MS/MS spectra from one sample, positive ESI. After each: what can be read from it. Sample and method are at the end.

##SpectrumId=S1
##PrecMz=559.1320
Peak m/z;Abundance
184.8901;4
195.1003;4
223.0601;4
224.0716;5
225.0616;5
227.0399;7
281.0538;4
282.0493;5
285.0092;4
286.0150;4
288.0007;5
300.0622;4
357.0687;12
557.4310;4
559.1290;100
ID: Reads as siloxane background ion. A better scan would help confirm this. Elutes at 8.6 min.

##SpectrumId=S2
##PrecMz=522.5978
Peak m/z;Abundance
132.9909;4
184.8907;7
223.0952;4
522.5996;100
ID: Ion formula probably C36H76N+. Elutes at 9.4 min.

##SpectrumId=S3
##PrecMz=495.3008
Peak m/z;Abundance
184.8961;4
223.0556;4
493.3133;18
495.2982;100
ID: Ion formula probably C33H39N2O2+. A better scan would help confirm this. Elutes at 9.4 min.

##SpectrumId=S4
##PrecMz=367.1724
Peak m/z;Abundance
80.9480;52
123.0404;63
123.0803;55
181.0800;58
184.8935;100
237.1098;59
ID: Ion formula probably C17H28NaO7+. This spectrum alone may not be enough to confirm it. Some main peaks are unassigned, so the spectrum may be mixed. Elutes at 9.7 min.

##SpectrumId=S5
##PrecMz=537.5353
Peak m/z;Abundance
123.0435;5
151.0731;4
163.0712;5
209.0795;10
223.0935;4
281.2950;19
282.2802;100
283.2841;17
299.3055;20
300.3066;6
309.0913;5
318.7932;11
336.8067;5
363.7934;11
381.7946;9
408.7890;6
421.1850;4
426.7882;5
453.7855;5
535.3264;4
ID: Tentatively N-[2-(hexadecanoylamino)ethyl]hexadecanamide, CCCCCCCCCCCCCCCC(=O)NCCNC(=O)CCCCCCCCCCCCCCC or a related isomer (C34H68N2O2, [M+H]+). Class: Fatty Acyls. Elutes at 10.2 min.
Peak assignments: m/z 299.3055 C18H39N2O+; m/z 282.2802 C18H36NO+; m/z 281.2950 C18H37N2+; m/z 123.0435 C7H7O2+
Chance of each structure for C34H68N2O2 [M+H]+: N-[2-(hexadecanoylamino)ethyl]hexadecanamide, CCCCCCCCCCCCCCCC(=O)NCCNC(=O)CCCCCCCCCCCCCCC: 63%; something else: 37%

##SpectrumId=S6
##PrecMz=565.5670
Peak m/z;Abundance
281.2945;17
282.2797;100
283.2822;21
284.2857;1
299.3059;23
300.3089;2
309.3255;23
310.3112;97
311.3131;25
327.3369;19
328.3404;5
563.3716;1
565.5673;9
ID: [M+H]+ of C36H72N2O2; probably N-[2-(hexadecanoylamino)ethyl]octadecanamide, CCCCCCCCCCCCCCCCCC(=O)NCCNC(=O)CCCCCCCCCCCCCCC or a near isomer. Class: Fatty Acyls. Elutes at 10.2 min.
Peak assignments: m/z 565.5673 precursor; m/z 327.3369 C20H43N2O+; m/z 310.3112 C20H40NO+; m/z 309.3255 C20H41N2+; m/z 299.3059 C18H39N2O+; m/z 282.2797 C18H36NO+; m/z 281.2945 C18H37N2+
Chance of each structure for C36H72N2O2 [M+H]+: N-[2-(hexadecanoylamino)ethyl]octadecanamide, CCCCCCCCCCCCCCCCCC(=O)NCCNC(=O)CCCCCCCCCCCCCCC: 73%; something else: 27%

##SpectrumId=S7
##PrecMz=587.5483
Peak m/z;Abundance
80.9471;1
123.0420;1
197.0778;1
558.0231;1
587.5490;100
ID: The ion is C36H72N2NaO2+. This ion alone may not settle the call. Elutes at 10.3 min.

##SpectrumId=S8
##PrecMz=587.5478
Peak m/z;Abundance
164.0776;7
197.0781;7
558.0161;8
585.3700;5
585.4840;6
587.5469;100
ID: The ion is C36H72N2NaO2+. This ion alone may not settle the call. Elutes at 10.6 min.

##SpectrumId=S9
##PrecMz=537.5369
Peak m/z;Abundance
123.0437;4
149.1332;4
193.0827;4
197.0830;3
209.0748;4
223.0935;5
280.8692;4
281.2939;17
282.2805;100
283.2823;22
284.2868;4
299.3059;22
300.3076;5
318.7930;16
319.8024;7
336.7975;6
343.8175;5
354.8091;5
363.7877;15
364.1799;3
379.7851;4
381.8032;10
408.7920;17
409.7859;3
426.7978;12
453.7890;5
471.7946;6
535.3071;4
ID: The ion is C34H69N2O2+. A better scan would help confirm this. Elutes at 10.7 min.

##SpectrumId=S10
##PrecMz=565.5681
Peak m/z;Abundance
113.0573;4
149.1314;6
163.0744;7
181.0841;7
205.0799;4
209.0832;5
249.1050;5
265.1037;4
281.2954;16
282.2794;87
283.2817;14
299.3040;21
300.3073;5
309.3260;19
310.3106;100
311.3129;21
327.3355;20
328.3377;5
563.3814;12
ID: [M+H]+ of C36H72N2O2; probably N-[2-(hexadecanoylamino)ethyl]octadecanamide, CCCCCCCCCCCCCCCCCC(=O)NCCNC(=O)CCCCCCCCCCCCCCC or a near isomer. Class: Fatty Acyls. Elutes at 10.8 min.
Peak assignments: m/z 327.3355 C20H43N2O+; m/z 310.3106 C20H40NO+; m/z 309.3260 C20H41N2+; m/z 299.3040 C18H39N2O+; m/z 282.2794 C18H36NO+; m/z 281.2954 C18H37N2+; m/z 149.1314 C11H17+
Chance of each structure for C36H72N2O2 [M+H]+: N-[2-(hexadecanoylamino)ethyl]octadecanamide, CCCCCCCCCCCCCCCCCC(=O)NCCNC(=O)CCCCCCCCCCCCCCC: 72%; something else: 28%

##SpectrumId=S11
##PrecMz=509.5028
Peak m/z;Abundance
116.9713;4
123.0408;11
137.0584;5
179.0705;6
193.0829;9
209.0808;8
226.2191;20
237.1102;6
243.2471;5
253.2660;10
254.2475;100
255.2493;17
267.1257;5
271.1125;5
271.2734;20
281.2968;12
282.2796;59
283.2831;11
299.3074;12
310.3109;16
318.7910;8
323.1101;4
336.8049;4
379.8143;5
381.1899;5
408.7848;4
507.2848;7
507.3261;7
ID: Tentatively N-[2-(tetradecanoylamino)ethyl]hexadecanamide, CCCCCCCCCCCCCCCC(=O)NCCNC(=O)CCCCCCCCCCCCC or a related isomer (C32H64N2O2, [M+H]+). A better scan would help confirm this. Elutes at 10.8 min.
Peak assignments: m/z 310.3109 C20H40NO+; m/z 282.2796 C18H36NO+; m/z 271.2734 C16H35N2O+; m/z 254.2475 C16H32NO+
Chance of each structure for C32H64N2O2 [M+H]+: N-[2-(tetradecanoylamino)ethyl]hexadecanamide, CCCCCCCCCCCCCCCC(=O)NCCNC(=O)CCCCCCCCCCCCC: 58%; something else: 42%

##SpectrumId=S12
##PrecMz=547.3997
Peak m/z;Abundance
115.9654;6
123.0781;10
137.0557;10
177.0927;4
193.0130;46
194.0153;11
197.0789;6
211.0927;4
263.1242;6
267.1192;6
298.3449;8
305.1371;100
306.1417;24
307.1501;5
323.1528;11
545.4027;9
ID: Ion C33H55O6+, likely [M+H]+ of C33H54O6; structure open. Class: Benzene and substituted derivatives. A better scan would help confirm this. Elutes at 10.9 min.
Peak assignments: m/z 305.1371 C17H21O5+; m/z 193.0130 C9H5O5+
Chance of each structure for C33H54O6 [M+H]+: trioctyl benzene-1,2,4-tricarboxylate, CCCCCCCCOC(=O)c1ccc(C(=O)OCCCCCCCC)c(C(=O)OCCCCCCCC)c1: 17%; Tris(2-ethylhexyl)trimellitate, CCCCC(CC)COC(=O)c1ccc(C(=O)OCC(CC)CCCC)c(C(=O)OCC(CC)CCCC)c1: 12%; tris(6-methylheptyl) benzene-1,2,4-tricarboxylate, CC(C)CCCCCOC(=O)c1ccc(C(=O)OCCCCCC(C)C)c(C(=O)OCCCCCC(C)C)c1: 4%; something else: 67%

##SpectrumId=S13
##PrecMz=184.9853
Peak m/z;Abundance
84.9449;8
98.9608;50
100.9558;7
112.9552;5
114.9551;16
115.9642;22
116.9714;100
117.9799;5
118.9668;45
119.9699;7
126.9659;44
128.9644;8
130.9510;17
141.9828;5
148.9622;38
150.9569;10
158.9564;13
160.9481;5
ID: Reads as inorganic or metal-containing ion. Elutes at 11.2 min.

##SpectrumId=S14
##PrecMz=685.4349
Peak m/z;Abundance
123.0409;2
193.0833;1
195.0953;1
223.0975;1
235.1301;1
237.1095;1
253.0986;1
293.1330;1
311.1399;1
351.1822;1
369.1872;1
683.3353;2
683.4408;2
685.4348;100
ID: Ion formula probably C42H63NaO4P+. A better scan would help confirm this. Elutes at 11.4 min.

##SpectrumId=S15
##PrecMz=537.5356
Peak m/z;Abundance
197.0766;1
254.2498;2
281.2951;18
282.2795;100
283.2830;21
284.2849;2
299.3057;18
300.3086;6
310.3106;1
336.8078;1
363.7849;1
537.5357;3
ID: Tentatively N-[2-(hexadecanoylamino)ethyl]hexadecanamide, CCCCCCCCCCCCCCCC(=O)NCCNC(=O)CCCCCCCCCCCCCCC or a related isomer (C34H68N2O2, [M+H]+). Class: Fatty Acyls. Elutes at 11.6 min.
Peak assignments: m/z 537.5357 precursor; m/z 299.3057 C18H39N2O+; m/z 282.2795 C18H36NO+; m/z 281.2951 C18H37N2+
Chance of each structure for C34H68N2O2 [M+H]+: N-[2-(hexadecanoylamino)ethyl]hexadecanamide, CCCCCCCCCCCCCCCC(=O)NCCNC(=O)CCCCCCCCCCCCCCC: 68%; something else: 32%

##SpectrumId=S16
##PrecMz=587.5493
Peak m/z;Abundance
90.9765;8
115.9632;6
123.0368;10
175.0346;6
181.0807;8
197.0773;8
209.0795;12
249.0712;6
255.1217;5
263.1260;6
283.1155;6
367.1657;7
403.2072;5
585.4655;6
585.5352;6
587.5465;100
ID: The ion is C36H72N2NaO2+. This ion alone may not settle the call. Elutes at 11.8 min.

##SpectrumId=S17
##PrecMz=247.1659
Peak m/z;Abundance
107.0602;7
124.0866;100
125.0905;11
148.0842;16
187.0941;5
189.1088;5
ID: Ion formula probably C12H19N6+. Elutes at 12.1 min.
Peak assignments: m/z 124.0866 C6H10N3+; m/z 107.0602 C6H7N2+

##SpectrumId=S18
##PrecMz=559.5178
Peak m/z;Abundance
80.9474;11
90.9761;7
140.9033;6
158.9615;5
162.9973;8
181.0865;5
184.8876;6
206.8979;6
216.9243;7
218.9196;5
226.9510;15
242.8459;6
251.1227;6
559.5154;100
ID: Reads as inorganic or metal-containing ion. Elutes at 12.1 min.

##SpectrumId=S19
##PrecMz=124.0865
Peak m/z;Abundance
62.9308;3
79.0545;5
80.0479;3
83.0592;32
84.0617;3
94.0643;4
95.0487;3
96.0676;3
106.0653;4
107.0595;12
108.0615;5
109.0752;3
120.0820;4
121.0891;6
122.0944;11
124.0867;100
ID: The ion is C6H10N3+. Elutes at 12.2 min.

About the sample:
Organism: Acinonyx jubatus
Instrument: maXis
Study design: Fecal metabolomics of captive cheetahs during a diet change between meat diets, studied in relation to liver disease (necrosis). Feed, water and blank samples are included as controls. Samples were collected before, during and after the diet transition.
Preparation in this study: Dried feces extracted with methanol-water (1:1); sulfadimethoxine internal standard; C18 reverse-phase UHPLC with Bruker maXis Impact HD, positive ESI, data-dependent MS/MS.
Sample metadata: method: C18 positive ESI maXis; health: healthy; treatment: diet change to new meat diet; material: feces; time: DAY 1
Data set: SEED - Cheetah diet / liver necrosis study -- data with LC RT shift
